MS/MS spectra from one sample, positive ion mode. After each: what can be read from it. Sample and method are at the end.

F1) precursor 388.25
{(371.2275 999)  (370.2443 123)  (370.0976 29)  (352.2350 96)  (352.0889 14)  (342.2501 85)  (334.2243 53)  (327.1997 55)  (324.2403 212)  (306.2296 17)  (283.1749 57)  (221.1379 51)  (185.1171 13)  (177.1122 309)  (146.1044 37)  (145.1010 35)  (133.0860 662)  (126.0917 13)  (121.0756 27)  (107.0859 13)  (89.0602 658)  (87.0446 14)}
Small ions: 89.0602 C4H9O2+. No formula scored well. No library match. Observed at 274 s.

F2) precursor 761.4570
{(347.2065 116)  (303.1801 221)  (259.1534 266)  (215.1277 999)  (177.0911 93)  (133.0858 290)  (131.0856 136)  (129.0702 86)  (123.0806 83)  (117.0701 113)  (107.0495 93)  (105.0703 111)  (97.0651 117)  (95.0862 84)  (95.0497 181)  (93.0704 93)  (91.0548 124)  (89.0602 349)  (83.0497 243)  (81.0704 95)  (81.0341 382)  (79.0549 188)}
Small ions: 131.0856 C10H11+, 129.0702 C10H9+, 123.0806 C8H11O+, 117.0701 C9H9+, 107.0495 C7H7O+, 105.0703 C8H9+, 97.0651 C6H9O+, 95.0862 C7H11+, 95.0497 C6H7O+, 93.0704 C7H9+, 91.0548 C7H7+, 89.0602 C4H9O2+, 83.0497 C5H7O+, 81.0704 C6H9+, 81.0341 C5H5O+, 79.0549 C6H7+. No formula scored well. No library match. Observed at 274 s.

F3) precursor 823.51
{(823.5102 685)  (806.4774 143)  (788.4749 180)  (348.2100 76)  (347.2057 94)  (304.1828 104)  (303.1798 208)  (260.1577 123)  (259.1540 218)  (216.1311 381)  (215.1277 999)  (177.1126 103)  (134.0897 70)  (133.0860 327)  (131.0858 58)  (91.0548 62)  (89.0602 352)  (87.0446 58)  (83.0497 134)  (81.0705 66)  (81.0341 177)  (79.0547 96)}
Likely formula C37H72O18 ([M+NH4]+, ion C37H76NO18+). What was isolated is the M+1 isotope of that ion. Observed at 274 s.

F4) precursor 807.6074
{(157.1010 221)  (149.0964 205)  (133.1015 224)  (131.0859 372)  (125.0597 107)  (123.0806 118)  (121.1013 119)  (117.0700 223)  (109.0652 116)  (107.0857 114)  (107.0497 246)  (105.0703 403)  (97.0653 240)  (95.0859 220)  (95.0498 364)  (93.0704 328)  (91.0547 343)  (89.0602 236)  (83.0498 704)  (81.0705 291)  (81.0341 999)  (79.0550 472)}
Small ions: 157.1010 C12H13+, 149.0964 C10H13O+, 131.0859 C10H11+, 123.0806 C8H11O+, 121.1013 C9H13+, 117.0700 C9H9+, 109.0652 C7H9O+, 107.0857 C8H11+, 107.0497 C7H7O+, 105.0703 C8H9+, 97.0653 C6H9O+, 95.0859 C7H11+, 95.0498 C6H7O+, 93.0704 C7H9+, 91.0547 C7H7+, 89.0602 C4H9O2+, 83.0498 C5H7O+, 81.0705 C6H9+, 81.0341 C5H5O+, 79.0550 C6H7+. No formula scored well. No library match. Observed at 277 s.

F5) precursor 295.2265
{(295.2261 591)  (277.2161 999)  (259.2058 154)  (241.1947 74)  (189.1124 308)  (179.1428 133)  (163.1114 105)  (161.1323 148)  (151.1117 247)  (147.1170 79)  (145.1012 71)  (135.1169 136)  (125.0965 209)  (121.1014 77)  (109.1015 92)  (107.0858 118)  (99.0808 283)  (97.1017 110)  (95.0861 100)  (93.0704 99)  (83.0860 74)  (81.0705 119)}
Small ions: 161.1323 C12H17+, 147.1170 C11H15+, 135.1169 C10H15+, 125.0965 C8H13O+, 121.1014 C9H13+, 109.1015 C8H13+, 107.0858 C8H11+, 99.0808 C6H11O+, 97.1017 C7H13+, 95.0861 C7H11+, 93.0704 C7H9+, 83.0860 C6H11+, 81.0705 C6H9+. No formula scored well. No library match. Observed at 278 s.

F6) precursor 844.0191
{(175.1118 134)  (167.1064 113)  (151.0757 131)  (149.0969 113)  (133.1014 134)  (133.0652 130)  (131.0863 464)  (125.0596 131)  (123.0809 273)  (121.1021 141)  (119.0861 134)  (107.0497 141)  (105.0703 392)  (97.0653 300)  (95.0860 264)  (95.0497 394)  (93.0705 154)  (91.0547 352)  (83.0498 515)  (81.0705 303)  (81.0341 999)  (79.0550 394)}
Small ions: 149.0969 C10H13O+, 131.0863 C10H11+, 123.0809 C8H11O+, 121.1021 C9H13+, 119.0861 C9H11+, 107.0497 C7H7O+, 105.0703 C8H9+, 97.0653 C6H9O+, 95.0860 C7H11+, 95.0497 C6H7O+, 93.0705 C7H9+, 91.0547 C7H7+, 83.0498 C5H7O+, 81.0705 C6H9+, 81.0341 C5H5O+, 79.0550 C6H7+. No formula scored well. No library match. Observed at 278 s.

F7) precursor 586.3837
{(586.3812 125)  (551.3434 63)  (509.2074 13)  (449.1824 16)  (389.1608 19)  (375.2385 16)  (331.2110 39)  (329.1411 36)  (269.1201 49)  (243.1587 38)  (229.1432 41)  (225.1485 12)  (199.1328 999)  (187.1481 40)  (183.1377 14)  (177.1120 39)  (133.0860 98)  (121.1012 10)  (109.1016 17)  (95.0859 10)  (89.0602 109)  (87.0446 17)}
Small ions: 89.0602 C4H9O2+. No formula scored well. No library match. Observed at 279 s.

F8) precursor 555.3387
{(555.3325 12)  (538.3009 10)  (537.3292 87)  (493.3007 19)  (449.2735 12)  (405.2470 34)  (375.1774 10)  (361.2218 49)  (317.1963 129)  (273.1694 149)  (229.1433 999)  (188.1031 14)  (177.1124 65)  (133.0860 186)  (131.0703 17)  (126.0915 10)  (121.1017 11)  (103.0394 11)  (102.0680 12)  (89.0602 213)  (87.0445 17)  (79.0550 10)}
Small ions: 89.0602 C4H9O2+. No formula scored well. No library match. Observed at 279 s.

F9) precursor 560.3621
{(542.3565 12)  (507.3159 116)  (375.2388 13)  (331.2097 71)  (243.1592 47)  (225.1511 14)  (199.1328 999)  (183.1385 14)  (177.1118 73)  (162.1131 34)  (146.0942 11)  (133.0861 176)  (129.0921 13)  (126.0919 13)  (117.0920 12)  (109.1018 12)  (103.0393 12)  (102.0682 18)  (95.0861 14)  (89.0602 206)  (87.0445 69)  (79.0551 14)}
Small ions: 89.0602 C4H9O2+, 87.0445 C4H7O2+. No formula scored well. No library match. Observed at 280 s.

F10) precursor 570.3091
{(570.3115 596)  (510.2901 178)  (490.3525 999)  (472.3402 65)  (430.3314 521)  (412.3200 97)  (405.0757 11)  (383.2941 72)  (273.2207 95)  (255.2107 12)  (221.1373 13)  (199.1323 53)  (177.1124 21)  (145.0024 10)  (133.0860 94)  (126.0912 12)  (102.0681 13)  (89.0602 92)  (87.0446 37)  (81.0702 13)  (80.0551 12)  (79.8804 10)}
Small ions: 89.0602 C4H9O2+. No formula scored well. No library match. Observed at 285 s.

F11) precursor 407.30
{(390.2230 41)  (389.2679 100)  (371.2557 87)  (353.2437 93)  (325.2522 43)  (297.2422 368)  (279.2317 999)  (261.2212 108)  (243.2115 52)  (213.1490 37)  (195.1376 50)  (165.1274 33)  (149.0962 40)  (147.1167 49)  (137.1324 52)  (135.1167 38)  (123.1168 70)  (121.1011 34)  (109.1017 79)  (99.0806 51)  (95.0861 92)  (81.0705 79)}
Small ions: 137.1324 C10H17+, 123.1168 C9H15+, 109.1017 C8H13+, 99.0806 C6H11O+, 95.0861 C7H11+, 81.0705 C6H9+. No formula scored well. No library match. Observed at 285 s.

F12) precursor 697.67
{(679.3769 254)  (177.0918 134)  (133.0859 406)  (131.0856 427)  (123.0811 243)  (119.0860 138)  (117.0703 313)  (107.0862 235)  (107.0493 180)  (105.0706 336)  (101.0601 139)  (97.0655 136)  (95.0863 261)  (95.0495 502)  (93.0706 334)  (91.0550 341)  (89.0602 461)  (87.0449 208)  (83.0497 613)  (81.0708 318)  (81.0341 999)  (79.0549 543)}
Small ions: 131.0856 C10H11+, 123.0811 C8H11O+, 119.0860 C9H11+, 117.0703 C9H9+, 107.0862 C8H11+, 107.0493 C7H7O+, 105.0706 C8H9+, 101.0601 C5H9O2+, 97.0655 C6H9O+, 95.0863 C7H11+, 95.0495 C6H7O+, 93.0706 C7H9+, 91.0550 C7H7+, 89.0602 C4H9O2+, 87.0449 C4H7O2+, 83.0497 C5H7O+, 81.0341 C5H5O+, 79.0549 C6H7+. No formula scored well. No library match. Observed at 286 s.

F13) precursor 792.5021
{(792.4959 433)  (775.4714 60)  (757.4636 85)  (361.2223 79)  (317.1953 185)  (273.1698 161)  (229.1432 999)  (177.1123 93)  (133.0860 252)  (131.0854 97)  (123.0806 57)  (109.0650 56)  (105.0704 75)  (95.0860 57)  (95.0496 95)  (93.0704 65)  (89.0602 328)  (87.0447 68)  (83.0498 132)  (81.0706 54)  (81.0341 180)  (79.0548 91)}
Small ions: 131.0854 C10H11+, 123.0806 C8H11O+, 109.0650 C7H9O+, 105.0704 C8H9+, 95.0860 C7H11+, 95.0496 C6H7O+, 93.0704 C7H9+, 89.0602 C4H9O2+, 87.0447 C4H7O2+, 83.0498 C5H7O+, 81.0706 C6H9+, 81.0341 C5H5O+, 79.0548 C6H7+. No formula scored well. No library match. Observed at 287 s.

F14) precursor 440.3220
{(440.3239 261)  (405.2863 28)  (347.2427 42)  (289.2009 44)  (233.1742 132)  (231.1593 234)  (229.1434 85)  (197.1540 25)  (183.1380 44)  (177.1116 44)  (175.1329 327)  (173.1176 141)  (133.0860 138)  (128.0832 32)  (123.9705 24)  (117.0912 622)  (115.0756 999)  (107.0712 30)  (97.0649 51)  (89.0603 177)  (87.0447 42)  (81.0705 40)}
Small ions: 173.1176 C9H17O3+, 117.0912 C6H13O2+, 115.0756 C6H11O2+, 97.0649 C6H9O+, 89.0603 C4H9O2+. No formula scored well. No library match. Observed at 287 s.

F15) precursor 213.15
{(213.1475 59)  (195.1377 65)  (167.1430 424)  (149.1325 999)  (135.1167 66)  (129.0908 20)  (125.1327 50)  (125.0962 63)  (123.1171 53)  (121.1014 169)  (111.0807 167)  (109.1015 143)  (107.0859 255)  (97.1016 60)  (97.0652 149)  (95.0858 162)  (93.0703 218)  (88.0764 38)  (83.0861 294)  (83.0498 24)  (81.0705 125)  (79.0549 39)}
Small ions: 149.1325 C11H17+, 135.1167 C10H15+, 125.1327 C9H17+, 125.0962 C8H13O+, 123.1171 C9H15+, 121.1014 C9H13+, 111.0807 C7H11O+, 109.1015 C8H13+, 107.0859 C8H11+, 97.1016 C7H13+, 97.0652 C6H9O+, 95.0858 C7H11+, 93.0703 C7H9+, 83.0861 C6H11+, 81.0705 C6H9+. No formula scored well. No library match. Observed at 288 s.

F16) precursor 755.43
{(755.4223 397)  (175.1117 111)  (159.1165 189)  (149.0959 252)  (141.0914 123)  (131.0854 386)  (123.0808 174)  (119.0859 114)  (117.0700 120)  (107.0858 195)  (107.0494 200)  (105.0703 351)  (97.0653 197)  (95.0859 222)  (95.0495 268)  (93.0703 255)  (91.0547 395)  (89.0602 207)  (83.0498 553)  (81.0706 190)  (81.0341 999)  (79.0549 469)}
Small ions: 159.1165 C12H15+, 141.0914 C8H13O2+, 131.0854 C10H11+, 123.0808 C8H11O+, 119.0859 C9H11+, 117.0700 C9H9+, 107.0858 C8H11+, 107.0494 C7H7O+, 105.0703 C8H9+, 97.0653 C6H9O+, 95.0859 C7H11+, 95.0495 C6H7O+, 93.0703 C7H9+, 91.0547 C7H7+, 89.0602 C4H9O2+, 83.0498 C5H7O+, 81.0706 C6H9+, 81.0341 C5H5O+, 79.0549 C6H7+. No formula scored well. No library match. Observed at 290 s.

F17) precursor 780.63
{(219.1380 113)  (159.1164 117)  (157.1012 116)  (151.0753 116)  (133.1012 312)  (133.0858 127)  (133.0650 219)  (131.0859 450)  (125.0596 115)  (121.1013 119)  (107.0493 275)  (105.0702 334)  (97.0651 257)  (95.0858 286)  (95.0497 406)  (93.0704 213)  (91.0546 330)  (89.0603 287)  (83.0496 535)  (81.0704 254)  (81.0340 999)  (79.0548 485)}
Small ions: 159.1164 C12H15+, 157.1012 C12H13+, 131.0859 C10H11+, 121.1013 C9H13+, 107.0493 C7H7O+, 105.0702 C8H9+, 97.0651 C6H9O+, 95.0858 C7H11+, 95.0497 C6H7O+, 93.0704 C7H9+, 91.0546 C7H7+, 89.0603 C4H9O2+, 83.0496 C5H7O+, 81.0704 C6H9+, 81.0340 C5H5O+, 79.0548 C6H7+. No formula scored well. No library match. Observed at 294 s.

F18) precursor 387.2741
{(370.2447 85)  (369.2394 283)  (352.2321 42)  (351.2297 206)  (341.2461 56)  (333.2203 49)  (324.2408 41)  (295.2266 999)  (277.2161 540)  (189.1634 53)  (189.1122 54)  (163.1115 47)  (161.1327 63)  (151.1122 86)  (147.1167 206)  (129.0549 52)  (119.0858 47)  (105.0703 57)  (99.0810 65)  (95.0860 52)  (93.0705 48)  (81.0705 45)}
Small ions: 161.1327 C12H17+, 151.1122 C10H15O+, 147.1167 C11H15+, 129.0549 C6H9O3+, 105.0703 C8H9+, 99.0810 C6H11O+, 95.0860 C7H11+. No formula scored well. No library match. Observed at 295 s.

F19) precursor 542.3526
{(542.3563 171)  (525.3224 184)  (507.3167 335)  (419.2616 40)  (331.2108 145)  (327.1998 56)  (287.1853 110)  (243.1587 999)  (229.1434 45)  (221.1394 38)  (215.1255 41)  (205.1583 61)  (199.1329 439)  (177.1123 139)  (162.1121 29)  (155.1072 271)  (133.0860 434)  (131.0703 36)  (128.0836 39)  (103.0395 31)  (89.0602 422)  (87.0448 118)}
Small ions: 155.1072 C9H15O2+, 89.0602 C4H9O2+, 87.0448 C4H7O2+. No formula scored well. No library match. Observed at 296 s.

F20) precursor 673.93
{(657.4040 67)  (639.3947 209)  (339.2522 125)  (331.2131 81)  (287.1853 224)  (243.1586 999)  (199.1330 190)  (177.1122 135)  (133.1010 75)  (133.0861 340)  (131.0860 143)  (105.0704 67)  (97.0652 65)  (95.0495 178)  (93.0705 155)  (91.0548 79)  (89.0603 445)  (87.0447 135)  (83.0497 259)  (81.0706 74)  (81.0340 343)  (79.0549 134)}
Small ions: 131.0860 C10H11+, 105.0704 C8H9+, 97.0652 C6H9O+, 95.0495 C6H7O+, 93.0705 C7H9+, 91.0548 C7H7+, 89.0603 C4H9O2+, 87.0447 C4H7O2+, 83.0497 C5H7O+, 81.0706 C6H9+, 81.0340 C5H5O+, 79.0549 C6H7+. No formula scored well. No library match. Observed at 297 s.

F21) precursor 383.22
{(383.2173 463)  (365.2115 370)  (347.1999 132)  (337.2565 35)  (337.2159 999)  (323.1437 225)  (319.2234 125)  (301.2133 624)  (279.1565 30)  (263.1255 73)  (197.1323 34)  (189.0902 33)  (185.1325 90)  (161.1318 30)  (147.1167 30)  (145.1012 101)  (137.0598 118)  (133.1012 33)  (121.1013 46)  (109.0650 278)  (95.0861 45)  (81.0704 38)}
Small ions: 145.1012 C11H13+, 109.0650 C7H9O+. No formula scored well. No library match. Observed at 302 s.

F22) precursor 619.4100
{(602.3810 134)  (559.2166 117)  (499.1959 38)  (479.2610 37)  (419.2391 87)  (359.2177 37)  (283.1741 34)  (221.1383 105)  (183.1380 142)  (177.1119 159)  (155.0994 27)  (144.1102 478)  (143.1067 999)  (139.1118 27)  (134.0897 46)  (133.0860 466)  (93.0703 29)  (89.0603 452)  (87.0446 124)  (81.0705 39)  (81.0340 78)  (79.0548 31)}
Tentatively CCCCCC(=O)OCCOCCOCCOCCOCCOCCOCCOCCOCCOCCOCCO (C28H56O13, [M+NH4]+). What was isolated is the M+1 isotope of that ion. Observed at 302 s.

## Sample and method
Organism or sample type: Homo sapiens
Acquired on: Q Exactive
Method: Q Exactive
Material: feces
Title: AMG SeedGrant
